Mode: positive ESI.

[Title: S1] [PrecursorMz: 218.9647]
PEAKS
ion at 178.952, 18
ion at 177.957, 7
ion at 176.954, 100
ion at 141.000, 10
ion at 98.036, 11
Ion formula probably C7H8BrO3+. Energy setting: 28.
Assigned peaks: m/z 176.954 C5H6BrO2+ (loss of C2H2O)

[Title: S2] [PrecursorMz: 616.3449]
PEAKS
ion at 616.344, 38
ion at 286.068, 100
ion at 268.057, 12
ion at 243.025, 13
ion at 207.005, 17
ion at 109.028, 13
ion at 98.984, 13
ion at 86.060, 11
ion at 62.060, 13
Ion formula probably C27H55NO12P+. Energy setting: 28.
Assigned peaks: m/z 62.060 C2H8NO+; m/z 86.060 C4H8NO+; m/z 98.984 H4O4P+; m/z 109.028 C6H5O2+; m/z 207.005 C6H8O6P+; m/z 243.025 C6H12O8P+; m/z 268.057 C8H15NO7P+; m/z 286.068 C8H17NO8P+; m/z 616.344 C27H55NO12P+ precursor

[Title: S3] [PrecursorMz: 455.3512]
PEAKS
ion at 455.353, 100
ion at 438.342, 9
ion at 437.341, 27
Composition C30H47O3+; not identified further. Another ion of the same compound would help confirm this. Energy setting: 28.
Assigned peaks: m/z 437.341 C30H45O2+ (loss of H2O); m/z 455.353 C30H47O3+ precursor

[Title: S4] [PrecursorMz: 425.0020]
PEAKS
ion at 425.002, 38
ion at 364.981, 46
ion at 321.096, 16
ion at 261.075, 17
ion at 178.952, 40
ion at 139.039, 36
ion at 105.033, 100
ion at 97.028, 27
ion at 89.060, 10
Precursor loses C2H4O2 to 364.981. Small ions: 139.039 C7H7O3+, 97.028 C5H5O2+, 89.060 C4H9O2+. Tentative formulas, best first: C16H19BrNaO5S+ 0.11. Energy setting: 28.

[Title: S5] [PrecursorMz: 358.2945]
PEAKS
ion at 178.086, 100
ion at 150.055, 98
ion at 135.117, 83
Composition C20H40NO4+; not identified further. Another ion of the same compound would help confirm this. Energy setting: 28.

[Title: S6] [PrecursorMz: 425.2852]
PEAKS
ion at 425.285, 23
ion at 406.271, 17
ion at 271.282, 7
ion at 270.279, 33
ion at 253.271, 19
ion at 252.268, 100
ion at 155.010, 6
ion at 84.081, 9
C20H43NO6P+; most likely C20H42NO6P as [M+H]+. No structure assigned. Class: Glycerophospholipids. What was isolated is the M+1 isotope of that ion. Energy setting: 28.

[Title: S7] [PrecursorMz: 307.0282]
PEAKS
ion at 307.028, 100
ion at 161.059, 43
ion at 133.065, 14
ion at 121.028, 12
C16H13Cl2O2+; most likely C16H12Cl2O2 as [M+H]+. No structure assigned. Energy setting: 28.
Assigned peaks: m/z 121.028 C7H5O2+ (loss of C9H8Cl2); m/z 133.065 C9H9O+ (loss of C7H4Cl2O); m/z 161.059 C10H9O2+ (loss of C6H4Cl2); m/z 307.028 C16H13Cl2O2+ precursor

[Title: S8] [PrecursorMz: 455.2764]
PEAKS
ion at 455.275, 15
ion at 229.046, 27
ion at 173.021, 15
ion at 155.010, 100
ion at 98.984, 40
C21H44O8P+; most likely C21H43O8P as [M+H]+. No structure assigned. Energy setting: 28.
Assigned peaks: m/z 98.984 H4O4P+; m/z 155.010 C3H8O5P+; m/z 173.021 C3H10O6P+; m/z 229.046 C6H14O7P+; m/z 455.275 C21H44O8P+ precursor

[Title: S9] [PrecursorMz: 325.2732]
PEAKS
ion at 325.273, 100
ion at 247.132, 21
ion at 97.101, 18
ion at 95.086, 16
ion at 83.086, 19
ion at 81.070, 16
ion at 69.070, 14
Composition C20H37O3+; not identified further. Energy setting: 28.
Assigned peaks: m/z 69.070 C5H9+; m/z 81.070 C6H9+; m/z 83.086 C6H11+; m/z 95.086 C7H11+; m/z 97.101 C7H13+; m/z 325.273 C20H37O3+ precursor

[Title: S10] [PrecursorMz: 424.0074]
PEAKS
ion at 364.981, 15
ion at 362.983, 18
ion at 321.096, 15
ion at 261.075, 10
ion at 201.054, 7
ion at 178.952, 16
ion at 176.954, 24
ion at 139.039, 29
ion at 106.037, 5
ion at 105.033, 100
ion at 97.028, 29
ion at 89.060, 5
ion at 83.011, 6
Small ions: 139.039 C7H7O3+, 97.028 C5H5O2+. Energy setting: 28.

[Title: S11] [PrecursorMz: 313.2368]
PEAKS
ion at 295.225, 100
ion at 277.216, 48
Composition C18H33O4+; not identified further. Energy setting: 28.

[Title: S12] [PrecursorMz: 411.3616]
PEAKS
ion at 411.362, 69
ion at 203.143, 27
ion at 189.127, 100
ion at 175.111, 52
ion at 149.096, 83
Tentatively CC(C)=CCCC(C)CCCC(C)=CCCC1(C)CCc2cc(C)c(C)c(C)c2O1 or a related isomer (C29H46O, [M+H]+). Energy setting: 28.
Assigned peaks: m/z 149.096 C10H13O+; m/z 175.111 C12H15O+; m/z 189.127 C13H17O+; m/z 203.143 C14H19O+; m/z 411.362 C29H47O+ precursor
Possible structures (probability): CC(C)=CCCC(C)CCCC(C)=CCCC1(C)CCc2cc(C)c(C)c(C)c2O1 as [M+H]+ 9%; CC(C)=CCCC(C)CCCC(C)CCCC1(C)CCc2c(C)c(O)c(C)c(C)c2O1 as [M+H-H2O]+ 6%; CC(C)=CCCC(C)CCCC(C)=CCCC1(C)CCc2c(C)cc(C)c(C)c2O1 as [M+H]+ (in silico) 3%; other 82%

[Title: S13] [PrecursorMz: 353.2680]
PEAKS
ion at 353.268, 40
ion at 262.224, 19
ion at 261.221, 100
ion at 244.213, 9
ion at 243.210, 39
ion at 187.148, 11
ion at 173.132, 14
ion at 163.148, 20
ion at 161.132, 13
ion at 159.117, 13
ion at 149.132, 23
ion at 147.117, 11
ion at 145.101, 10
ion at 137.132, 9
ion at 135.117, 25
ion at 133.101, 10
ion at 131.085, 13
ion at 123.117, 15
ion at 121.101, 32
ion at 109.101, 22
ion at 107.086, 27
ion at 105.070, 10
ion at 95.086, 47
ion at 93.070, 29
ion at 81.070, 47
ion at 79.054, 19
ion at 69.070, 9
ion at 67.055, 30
Tentatively the lipid MG 18:3 (C21H36O4, [M+H]+). Energy setting: 28.
Assigned peaks: m/z 67.055 C5H7+; m/z 69.070 C5H9+; m/z 79.054 C6H7+; m/z 81.070 C6H9+; m/z 93.070 C7H9+; m/z 95.086 C7H11+; m/z 105.070 C8H9+; m/z 107.086 C8H11+; m/z 109.101 C8H13+; m/z 121.101 C9H13+; m/z 123.117 C9H15+; m/z 131.085 C10H11+; m/z 133.101 C10H13+; m/z 135.117 C10H15+; m/z 137.132 C10H17+; m/z 145.101 C11H13+; m/z 147.117 C11H15+; m/z 149.132 C11H17+; m/z 159.117 C12H15+ (loss of C9H22O4); m/z 161.132 C12H17+ (loss of C9H20O4); m/z 163.148 C12H19+ (loss of C9H18O4); m/z 173.132 C13H17+ (loss of C8H20O4); m/z 187.148 C14H19+ (loss of C7H18O4); m/z 243.210 C18H27+ (loss of C3H10O4); m/z 261.221 C18H29O+ (loss of C3H8O3); m/z 353.268 C21H37O4+ precursor

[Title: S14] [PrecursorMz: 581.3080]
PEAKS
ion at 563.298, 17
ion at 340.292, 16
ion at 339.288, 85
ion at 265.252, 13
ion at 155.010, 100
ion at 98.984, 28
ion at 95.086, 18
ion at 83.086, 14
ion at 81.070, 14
Tentatively the lipid LPI 18:1 (C27H51O12P, [M+H-H2O]+). Energy setting: 28.
Assigned peaks: m/z 81.070 C6H9+; m/z 83.086 C6H11+; m/z 95.086 C7H11+; m/z 98.984 H4O4P+; m/z 155.010 C3H8O5P+; m/z 265.252 C18H33O+; m/z 339.288 C21H39O3+; m/z 563.298 C27H48O10P+ (loss of H2O)

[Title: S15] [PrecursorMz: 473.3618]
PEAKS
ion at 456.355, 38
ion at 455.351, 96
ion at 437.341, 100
C30H49O4+; most likely C30H48O4 as [M+H]+. No structure assigned. Energy setting: 28.
Assigned peaks: m/z 437.341 C30H45O2+ (loss of 2 H2O); m/z 455.351 C30H47O3+ (loss of H2O)

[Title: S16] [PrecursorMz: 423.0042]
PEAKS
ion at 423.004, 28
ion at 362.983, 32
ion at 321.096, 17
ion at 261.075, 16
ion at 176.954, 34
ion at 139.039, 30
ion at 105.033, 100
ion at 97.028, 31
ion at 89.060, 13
Precursor loses C2H4O2 to 362.983. Small ions: 139.039 C7H7O3+, 97.028 C5H5O2+, 89.060 C4H9O2+. Tentative formulas, best first: C16H17BrNaO7+ 0.42. Energy setting: 28.

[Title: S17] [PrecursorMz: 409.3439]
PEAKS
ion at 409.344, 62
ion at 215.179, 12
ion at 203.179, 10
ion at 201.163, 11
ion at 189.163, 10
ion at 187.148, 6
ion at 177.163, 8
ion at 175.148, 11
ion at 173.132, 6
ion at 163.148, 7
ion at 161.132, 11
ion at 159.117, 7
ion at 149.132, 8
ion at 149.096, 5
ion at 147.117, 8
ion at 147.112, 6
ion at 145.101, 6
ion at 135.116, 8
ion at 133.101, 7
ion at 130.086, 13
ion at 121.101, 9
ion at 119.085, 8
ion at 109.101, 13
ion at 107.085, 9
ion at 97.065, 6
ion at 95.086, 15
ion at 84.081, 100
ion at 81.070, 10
Small ions: 173.132 C13H17+, 163.148 C12H19+, 161.132 C12H17+, 159.117 C12H15+, 149.132 C11H17+, 147.117 C11H15+, 147.112 C6H15N2O2+, 145.101 C11H13+, 135.116 C10H15+, 133.101 C10H13+, 130.086 C6H12NO2+, 121.101 C9H13+, 119.085 C9H11+, 109.101 C8H13+, 107.085 C8H11+, 97.065 C6H9O+, 95.086 C7H11+, 84.081 C5H10N+, 81.070 C6H9+. Possible markers: 84.081 (lysine or pipecolate immonium). Energy setting: 28.

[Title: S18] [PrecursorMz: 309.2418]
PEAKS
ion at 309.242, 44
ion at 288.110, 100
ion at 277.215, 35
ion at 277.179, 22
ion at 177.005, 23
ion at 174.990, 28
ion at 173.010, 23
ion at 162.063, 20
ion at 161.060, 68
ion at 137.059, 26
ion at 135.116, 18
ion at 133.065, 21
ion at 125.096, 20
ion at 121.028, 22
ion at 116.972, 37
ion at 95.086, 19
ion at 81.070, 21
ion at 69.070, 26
Precursor loses CH4O to 277.215. Small ions: 135.116 C10H15+, 125.096 C8H13O+, 95.086 C7H11+, 81.070 C6H9+, 69.070 C5H9+. Energy setting: 28.

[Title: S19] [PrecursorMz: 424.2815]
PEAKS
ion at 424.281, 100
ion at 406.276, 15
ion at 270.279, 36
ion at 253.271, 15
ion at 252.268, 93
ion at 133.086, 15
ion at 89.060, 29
C20H43NO6P+; most likely C20H42NO6P as [M+H]+. No structure assigned. Energy setting: 28.
Assigned peaks: m/z 89.060 C4H9O2+; m/z 133.086 C6H13O3+; m/z 252.268 C17H34N+ (loss of C3H9O6P); m/z 270.279 C17H36NO+ (loss of C3H7O5P); m/z 424.281 C20H43NO6P+ precursor
